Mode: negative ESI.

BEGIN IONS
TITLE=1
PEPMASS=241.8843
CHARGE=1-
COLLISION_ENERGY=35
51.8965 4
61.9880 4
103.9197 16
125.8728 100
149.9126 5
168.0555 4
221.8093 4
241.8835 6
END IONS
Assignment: Likely inorganic or metal-containing ion. Observed at 2.2 min.

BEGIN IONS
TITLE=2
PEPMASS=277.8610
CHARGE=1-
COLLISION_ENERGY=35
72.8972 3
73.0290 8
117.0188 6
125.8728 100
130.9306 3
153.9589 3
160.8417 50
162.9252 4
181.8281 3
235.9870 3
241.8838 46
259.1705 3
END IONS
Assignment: Likely inorganic or metal-containing ion. Observed at 2.2 min.

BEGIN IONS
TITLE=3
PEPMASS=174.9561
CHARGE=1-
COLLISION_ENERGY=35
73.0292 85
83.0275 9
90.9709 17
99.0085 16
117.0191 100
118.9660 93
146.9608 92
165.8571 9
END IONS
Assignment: Losses from the precursor: CO to 146.9608. Observed at 2.2 min.

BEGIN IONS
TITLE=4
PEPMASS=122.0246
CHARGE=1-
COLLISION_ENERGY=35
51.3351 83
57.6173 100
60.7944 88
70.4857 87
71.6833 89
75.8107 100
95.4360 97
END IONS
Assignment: Ion formula probably C6H4NO2-. A better scan would help confirm this. Some main peaks are unassigned, so the spectrum may be mixed. Observed at 2.2 min.

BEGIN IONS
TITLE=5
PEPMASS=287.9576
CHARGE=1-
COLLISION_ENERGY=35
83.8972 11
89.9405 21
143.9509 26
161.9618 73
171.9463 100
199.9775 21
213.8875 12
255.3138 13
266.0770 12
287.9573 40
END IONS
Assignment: Likely inorganic or metal-containing ion. Observed at 2.2 min.

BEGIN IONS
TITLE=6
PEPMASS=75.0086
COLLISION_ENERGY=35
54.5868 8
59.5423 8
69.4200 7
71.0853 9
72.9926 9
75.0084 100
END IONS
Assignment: C2H3O3-; most likely C2H4O3 as [M-H]-. No structure assigned. Observed at 2.2 min.

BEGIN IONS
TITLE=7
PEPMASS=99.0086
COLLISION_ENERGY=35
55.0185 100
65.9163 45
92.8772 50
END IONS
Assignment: Ion formula probably C4H3O3-. Observed at 2.2 min.
Structure candidates for C4H4O3 [M-H]-, most likely first: Succinic anhydride, O=C1CCC(=O)O1 (0.13) | something else (0.87)
Fragment ions: 55.0185: C3H3O-

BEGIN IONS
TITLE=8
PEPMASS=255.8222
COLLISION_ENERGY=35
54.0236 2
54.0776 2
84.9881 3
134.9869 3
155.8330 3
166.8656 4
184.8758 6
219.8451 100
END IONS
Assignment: Likely inorganic or metal-containing ion. A better scan would help confirm this. Observed at 2.2 min.

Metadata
Organism or sample type: Vibrio cholerae
MS platform: Thermo Fusion Orbitrap
Study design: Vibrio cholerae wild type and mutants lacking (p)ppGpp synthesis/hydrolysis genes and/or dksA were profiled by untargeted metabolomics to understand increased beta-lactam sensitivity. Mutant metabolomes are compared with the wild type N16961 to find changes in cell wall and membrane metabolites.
Strain: N16961 background
Material: bacterial cells
Method: rp neg
Run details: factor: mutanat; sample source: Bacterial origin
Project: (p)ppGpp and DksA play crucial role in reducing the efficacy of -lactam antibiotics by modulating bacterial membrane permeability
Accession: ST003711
